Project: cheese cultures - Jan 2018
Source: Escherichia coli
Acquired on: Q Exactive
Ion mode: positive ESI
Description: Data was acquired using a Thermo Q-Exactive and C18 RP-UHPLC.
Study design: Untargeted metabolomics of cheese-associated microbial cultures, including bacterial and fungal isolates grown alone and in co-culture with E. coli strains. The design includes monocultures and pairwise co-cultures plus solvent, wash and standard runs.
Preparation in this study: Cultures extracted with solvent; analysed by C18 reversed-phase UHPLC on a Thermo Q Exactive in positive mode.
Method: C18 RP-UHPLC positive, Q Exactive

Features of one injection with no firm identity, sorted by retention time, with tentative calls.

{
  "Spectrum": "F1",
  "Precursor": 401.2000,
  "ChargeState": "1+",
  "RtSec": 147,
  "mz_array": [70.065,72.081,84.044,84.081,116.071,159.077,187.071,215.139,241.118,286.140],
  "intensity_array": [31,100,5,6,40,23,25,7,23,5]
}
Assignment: By mass alone: 159.077 C6H11N2O3+, 116.071 C5H10NO2+, 84.081 C5H10N+, 72.081 C4H10N+, 70.065 C4H8N+. No formula scored well. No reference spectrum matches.

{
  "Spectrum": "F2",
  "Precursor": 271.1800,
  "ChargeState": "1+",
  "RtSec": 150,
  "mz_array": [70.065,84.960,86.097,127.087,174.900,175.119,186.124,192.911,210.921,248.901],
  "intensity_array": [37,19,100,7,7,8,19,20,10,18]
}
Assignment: By mass alone: 127.087 C6H11N2O+, 86.097 C5H12N+, 70.065 C4H8N+. Ranked ion formulas (unconfirmed): C17H23N2O+ (35% of fragment height). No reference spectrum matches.

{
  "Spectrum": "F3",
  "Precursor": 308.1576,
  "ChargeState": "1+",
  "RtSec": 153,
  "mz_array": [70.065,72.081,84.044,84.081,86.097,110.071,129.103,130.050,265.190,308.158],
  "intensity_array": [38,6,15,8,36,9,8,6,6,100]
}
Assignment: Ion C13H23N3NaO4+, likely [M+Na]+ of C13H23N3O4; structure open. Another ion of the same compound would help confirm this.
Assigned peaks: 308.158 = precursor; 130.050 = C5H8NO3+; 129.103 = C6H13N2O+; 110.071 = C5H8N3+; 86.097 = C5H12N+; 84.081 = C5H10N+; 84.044 = C4H6NO+; 72.081 = C4H10N+; 70.065 = C4H8N+

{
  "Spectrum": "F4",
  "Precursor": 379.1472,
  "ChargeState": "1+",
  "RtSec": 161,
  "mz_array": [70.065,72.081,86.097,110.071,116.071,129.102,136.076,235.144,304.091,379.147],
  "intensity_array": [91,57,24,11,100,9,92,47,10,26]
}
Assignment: By mass alone: 136.076 C8H10NO+, 129.102 C6H13N2O+, 116.071 C5H10NO2+, 110.071 C5H8N3+, 86.097 C5H12N+, 72.081 C4H10N+, 70.065 C4H8N+. Ranked ion formulas (unconfirmed): C16H24N2NaO7+ (82% of fragment height); C14H27N4O4S2+ (93% of fragment height). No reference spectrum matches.

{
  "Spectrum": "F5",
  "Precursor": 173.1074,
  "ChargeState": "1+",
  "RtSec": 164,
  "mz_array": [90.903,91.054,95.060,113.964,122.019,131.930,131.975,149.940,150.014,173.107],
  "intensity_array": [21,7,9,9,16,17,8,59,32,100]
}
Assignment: Tentative composition C11H13N2+. This spectrum alone may not be enough to confirm it. Much of the strong signal is not assigned to this ion.

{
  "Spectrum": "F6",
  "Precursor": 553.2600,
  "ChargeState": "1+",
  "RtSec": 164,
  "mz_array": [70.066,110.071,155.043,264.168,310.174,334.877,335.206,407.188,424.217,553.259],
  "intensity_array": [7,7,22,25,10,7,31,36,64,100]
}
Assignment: Neutral losses: C5H7NO3 to 424.217. By mass alone: 110.071 C5H8N3+, 70.066 C4H8N+. No formula scored well. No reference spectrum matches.

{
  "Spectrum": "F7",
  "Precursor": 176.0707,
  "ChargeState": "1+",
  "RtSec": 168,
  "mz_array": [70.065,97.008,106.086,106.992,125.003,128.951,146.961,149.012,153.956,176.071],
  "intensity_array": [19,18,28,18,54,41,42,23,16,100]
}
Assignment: Tentative composition C10H10NO2+. Much of the strong signal is not assigned to this ion.

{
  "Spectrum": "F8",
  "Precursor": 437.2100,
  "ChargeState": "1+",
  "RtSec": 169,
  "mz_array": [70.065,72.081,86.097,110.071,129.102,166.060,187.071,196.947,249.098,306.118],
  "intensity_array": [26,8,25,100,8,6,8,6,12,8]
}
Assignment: By mass alone: 129.102 C6H13N2O+, 110.071 C5H8N3+, 86.097 C5H12N+, 72.081 C4H10N+, 70.065 C4H8N+. No formula scored well. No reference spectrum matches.

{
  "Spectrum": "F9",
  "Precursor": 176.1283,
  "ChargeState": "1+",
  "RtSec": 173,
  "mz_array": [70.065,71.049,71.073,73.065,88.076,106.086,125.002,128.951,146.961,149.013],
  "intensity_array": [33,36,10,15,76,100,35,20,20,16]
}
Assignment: Ion C8H18NO3+, likely [M+H]+ of C8H17NO3; structure open.
Assigned peaks: 106.086 = C4H12NO2+; 88.076 = C4H10NO+; 73.065 = C4H9O+; 71.049 = C4H7O+; 70.065 = C4H8N+

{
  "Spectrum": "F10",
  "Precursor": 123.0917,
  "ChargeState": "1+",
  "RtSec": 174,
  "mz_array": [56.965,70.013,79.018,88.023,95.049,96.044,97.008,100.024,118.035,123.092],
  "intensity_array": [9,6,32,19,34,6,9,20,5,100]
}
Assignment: Tentative composition C7H11N2+. This spectrum alone may not be enough to confirm it.

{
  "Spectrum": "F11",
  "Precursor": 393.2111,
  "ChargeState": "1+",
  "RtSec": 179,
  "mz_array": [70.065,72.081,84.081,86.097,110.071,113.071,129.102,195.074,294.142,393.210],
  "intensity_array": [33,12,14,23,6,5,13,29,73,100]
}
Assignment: Ion C17H30N4NaO5+, likely [M+Na]+ of C17H30N4O5; structure open.
Structure candidates for C17H30N4O5 [M+Na]+, most likely first: 6% CC(C)C(NC(=O)C(NC(=O)C1CCCN1C(=O)CN)C(C)C)C(=O)O (in silico); 6% CC(C)C(NC(=O)C(NC(=O)CNC(=O)C1CCCN1)C(C)C)C(=O)O (in silico); 6% CC(C)C(N)C(=O)N1CCCC1C(=O)NCC(=O)NC(C(=O)O)C(C)C; 82% other
Assigned peaks: 393.210 = precursor; 294.142 = C12H21N3NaO4+; 195.074 = C7H12N2NaO3+; 129.102 = C6H13N2O+; 113.071 = C5H9N2O+; 110.071 = C5H8N3+; 86.097 = C5H12N+; 84.081 = C5H10N+; 72.081 = C4H10N+; 70.065 = C4H8N+

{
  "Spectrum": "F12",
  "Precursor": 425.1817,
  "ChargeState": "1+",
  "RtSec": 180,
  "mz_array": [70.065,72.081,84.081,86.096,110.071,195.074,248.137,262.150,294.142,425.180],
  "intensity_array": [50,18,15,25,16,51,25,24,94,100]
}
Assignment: By mass alone: 110.071 C5H8N3+, 86.096 C5H12N+, 84.081 C5H10N+, 72.081 C4H10N+, 70.065 C4H8N+. No formula scored well. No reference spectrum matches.

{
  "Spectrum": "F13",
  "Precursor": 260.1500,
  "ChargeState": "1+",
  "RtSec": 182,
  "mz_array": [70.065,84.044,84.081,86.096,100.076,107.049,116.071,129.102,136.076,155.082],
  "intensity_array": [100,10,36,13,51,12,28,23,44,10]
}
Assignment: By mass alone: 129.102 C6H13N2O+, 116.071 C5H10NO2+, 100.076 C5H10NO+, 86.096 C5H12N+, 84.081 C5H10N+, 84.044 C4H6NO+, 70.065 C4H8N+. Ranked ion formulas (unconfirmed): C12H22NO5+ (73% of fragment height). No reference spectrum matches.

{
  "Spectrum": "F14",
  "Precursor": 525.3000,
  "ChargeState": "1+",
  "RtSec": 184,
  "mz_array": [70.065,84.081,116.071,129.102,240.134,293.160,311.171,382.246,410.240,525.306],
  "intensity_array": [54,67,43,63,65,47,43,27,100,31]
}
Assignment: By mass alone: 129.102 C6H13N2O+, 116.071 C5H10NO2+, 84.081 C5H10N+, 70.065 C4H8N+. No formula scored well. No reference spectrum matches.

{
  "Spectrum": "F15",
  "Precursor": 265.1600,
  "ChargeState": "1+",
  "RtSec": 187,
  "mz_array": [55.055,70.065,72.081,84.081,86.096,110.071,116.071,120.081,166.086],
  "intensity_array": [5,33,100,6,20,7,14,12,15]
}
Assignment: Tentative composition C11H25N2O3S+.
Assigned peaks: 120.081 = C8H10N+; 116.071 = C5H10NO2+; 86.096 = C5H12N+; 84.081 = C5H10N+; 72.081 = C4H10N+; 70.065 = C4H8N+; 55.055 = C4H7+

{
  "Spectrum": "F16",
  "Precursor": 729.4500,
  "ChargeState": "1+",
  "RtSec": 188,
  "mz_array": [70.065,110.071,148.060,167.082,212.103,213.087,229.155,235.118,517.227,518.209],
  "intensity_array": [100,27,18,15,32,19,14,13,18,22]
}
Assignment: By mass alone: 167.082 C8H11N2O2+, 110.071 C5H8N3+, 70.065 C4H8N+. No formula scored well. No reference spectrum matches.

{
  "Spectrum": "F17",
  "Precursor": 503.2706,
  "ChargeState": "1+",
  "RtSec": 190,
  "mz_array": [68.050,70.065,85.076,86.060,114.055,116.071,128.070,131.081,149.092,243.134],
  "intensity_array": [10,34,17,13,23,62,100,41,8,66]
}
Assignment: Tentatively CC(=CC(=O)N(O)CCCC(N)C(=O)OCCC(C)=CC(=O)N(O)CCCC(N)C(=O)O)CCO (C22H38N4O9, [M+H]+). Likely class: Carboxylic acids and derivatives.
Structure candidates for C22H38N4O9 [M+H]+, most likely first: 52% CC(=CC(=O)N(O)CCCC(N)C(=O)OCCC(C)=CC(=O)N(O)CCCC(N)C(=O)O)CCO; 3% CC(=CC(=O)N(O)CCCC(N)C(=O)NC(CCCN(O)C(=O)C=C(C)CCO)C(=O)O)CCO (in silico); 45% other
Assigned peaks: 243.134 = C11H19N2O4+; 149.092 = C5H13N2O3+; 131.081 = C5H11N2O2+; 128.070 = C6H10NO2+; 116.071 = C5H10NO2+; 114.055 = C5H8NO2+; 86.060 = C4H8NO+; 85.076 = C4H9N2+; 70.065 = C4H8N+; 68.050 = C4H6N+

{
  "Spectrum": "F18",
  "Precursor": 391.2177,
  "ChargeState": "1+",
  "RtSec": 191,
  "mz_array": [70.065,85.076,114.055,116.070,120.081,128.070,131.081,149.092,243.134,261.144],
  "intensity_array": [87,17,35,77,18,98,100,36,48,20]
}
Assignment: By mass alone: 149.092 C5H13N2O3+, 131.081 C5H11N2O2+, 128.070 C6H10NO2+, 120.081 C8H10N+, 116.070 C5H10NO2+, 114.055 C5H8NO2+, 85.076 C4H9N2+, 70.065 C4H8N+. No formula scored well. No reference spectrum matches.

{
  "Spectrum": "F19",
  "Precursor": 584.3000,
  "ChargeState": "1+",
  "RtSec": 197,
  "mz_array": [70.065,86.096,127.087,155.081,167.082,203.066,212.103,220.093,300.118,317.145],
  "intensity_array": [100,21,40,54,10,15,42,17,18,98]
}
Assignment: By mass alone: 167.082 C8H11N2O2+, 155.081 C7H11N2O2+, 127.087 C6H11N2O+, 86.096 C5H12N+, 70.065 C4H8N+. No formula scored well. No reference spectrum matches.

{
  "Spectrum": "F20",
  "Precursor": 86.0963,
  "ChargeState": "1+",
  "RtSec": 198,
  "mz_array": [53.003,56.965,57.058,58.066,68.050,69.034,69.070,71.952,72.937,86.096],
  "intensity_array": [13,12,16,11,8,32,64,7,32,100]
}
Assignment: Composition C5H12N+; not identified further. May be an in-source fragment.

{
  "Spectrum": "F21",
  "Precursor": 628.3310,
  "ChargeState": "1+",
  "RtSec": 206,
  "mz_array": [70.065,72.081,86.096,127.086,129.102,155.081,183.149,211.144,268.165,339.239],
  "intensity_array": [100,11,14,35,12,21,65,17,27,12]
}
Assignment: By mass alone: 155.081 C7H11N2O2+, 129.102 C6H13N2O+, 127.086 C6H11N2O+, 86.096 C5H12N+, 72.081 C4H10N+, 70.065 C4H8N+. No formula scored well. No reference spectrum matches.

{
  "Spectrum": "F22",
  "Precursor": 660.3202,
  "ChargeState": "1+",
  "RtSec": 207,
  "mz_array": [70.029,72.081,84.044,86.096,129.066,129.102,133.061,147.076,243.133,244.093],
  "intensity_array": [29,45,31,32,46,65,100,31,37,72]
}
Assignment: Ion C27H46N7O12+, likely [M+H]+ of C27H45N7O12; structure open.
Assigned peaks: 244.093 = C9H14N3O5+; 243.133 = C11H19N2O4+; 147.076 = C5H11N2O3+; 133.061 = C4H9N2O3+; 129.102 = C6H13N2O+; 129.066 = C5H9N2O2+; 86.096 = C5H12N+; 84.044 = C4H6NO+; 72.081 = C4H10N+; 70.029 = C3H4NO+

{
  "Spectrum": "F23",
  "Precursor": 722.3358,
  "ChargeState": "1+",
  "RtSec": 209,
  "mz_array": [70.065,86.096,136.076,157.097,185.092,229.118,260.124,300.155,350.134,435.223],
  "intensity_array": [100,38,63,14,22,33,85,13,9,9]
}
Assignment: By mass alone: 157.097 C7H13N2O2+, 136.076 C8H10NO+, 86.096 C5H12N+, 70.065 C4H8N+. No formula scored well. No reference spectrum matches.

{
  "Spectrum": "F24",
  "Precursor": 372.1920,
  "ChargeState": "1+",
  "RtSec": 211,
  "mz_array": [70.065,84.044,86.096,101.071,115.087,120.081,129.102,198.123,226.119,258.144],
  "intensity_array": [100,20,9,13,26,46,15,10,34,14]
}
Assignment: Ion C20H26N3O4+, likely [M+H]+ of C20H25N3O4; structure open.
Assigned peaks: 258.144 = C11H20N3O4+; 226.119 = C10H16N3O3+; 198.123 = C9H16N3O2+; 129.102 = C6H13N2O+; 120.081 = C8H10N+; 115.087 = C5H11N2O+; 101.071 = C4H9N2O+; 86.096 = C5H12N+; 84.044 = C4H6NO+; 70.065 = C4H8N+

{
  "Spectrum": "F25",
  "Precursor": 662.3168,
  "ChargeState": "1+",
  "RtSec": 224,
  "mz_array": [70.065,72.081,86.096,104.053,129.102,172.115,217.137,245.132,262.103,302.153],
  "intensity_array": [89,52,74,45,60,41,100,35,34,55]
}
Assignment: By mass alone: 129.102 C6H13N2O+, 86.096 C5H12N+, 72.081 C4H10N+, 70.065 C4H8N+. No formula scored well. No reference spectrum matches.

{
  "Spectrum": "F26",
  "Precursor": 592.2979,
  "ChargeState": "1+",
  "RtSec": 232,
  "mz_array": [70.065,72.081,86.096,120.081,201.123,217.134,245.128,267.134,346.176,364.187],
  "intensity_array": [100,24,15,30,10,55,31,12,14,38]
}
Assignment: Ion C28H42N5O9+, likely [M+H]+ of C28H41N5O9; structure open. Likely class: Polypeptides.
Assigned peaks: 364.187 = C18H26N3O5+; 346.176 = C18H24N3O4+; 267.134 = C13H19N2O4+; 245.128 = C14H17N2O2+; 217.134 = C13H17N2O+; 201.123 = C9H17N2O3+; 120.081 = C8H10N+; 86.096 = C5H12N+; 72.081 = C4H10N+; 70.065 = C4H8N+

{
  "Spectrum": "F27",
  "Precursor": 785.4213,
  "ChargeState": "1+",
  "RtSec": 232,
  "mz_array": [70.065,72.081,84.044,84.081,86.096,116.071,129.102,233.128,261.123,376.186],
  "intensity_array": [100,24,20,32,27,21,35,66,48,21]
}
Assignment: By mass alone: 129.102 C6H13N2O+, 116.071 C5H10NO2+, 86.096 C5H12N+, 84.081 C5H10N+, 84.044 C4H6NO+, 72.081 C4H10N+, 70.065 C4H8N+. No formula scored well. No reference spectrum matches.

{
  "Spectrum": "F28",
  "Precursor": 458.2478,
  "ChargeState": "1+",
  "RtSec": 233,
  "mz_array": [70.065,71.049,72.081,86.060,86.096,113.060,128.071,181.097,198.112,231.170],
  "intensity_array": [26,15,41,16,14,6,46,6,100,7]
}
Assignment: By mass alone: 128.071 C6H10NO2+, 113.060 C6H9O2+, 86.096 C5H12N+, 86.060 C4H8NO+, 72.081 C4H10N+, 71.049 C4H7O+, 70.065 C4H8N+. Ranked ion formulas (unconfirmed): C25H36N3O3S+ (94% of fragment height). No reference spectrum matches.

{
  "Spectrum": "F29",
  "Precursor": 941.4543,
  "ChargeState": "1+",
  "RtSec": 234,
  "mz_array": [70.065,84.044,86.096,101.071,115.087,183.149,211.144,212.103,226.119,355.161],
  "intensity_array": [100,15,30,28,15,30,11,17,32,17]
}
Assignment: By mass alone: 115.087 C5H11N2O+, 101.071 C4H9N2O+, 86.096 C5H12N+, 84.044 C4H6NO+, 70.065 C4H8N+. No formula scored well. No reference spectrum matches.

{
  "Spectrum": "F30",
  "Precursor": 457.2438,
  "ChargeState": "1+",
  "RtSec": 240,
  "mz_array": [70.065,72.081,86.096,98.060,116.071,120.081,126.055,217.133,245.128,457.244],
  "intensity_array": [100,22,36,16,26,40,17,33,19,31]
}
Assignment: By mass alone: 126.055 C6H8NO2+, 120.081 C8H10N+, 116.071 C5H10NO2+, 98.060 C5H8NO+, 86.096 C5H12N+, 72.081 C4H10N+, 70.065 C4H8N+. Ranked ion formulas (unconfirmed): C24H33N4O5+ (100% of fragment height). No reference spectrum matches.
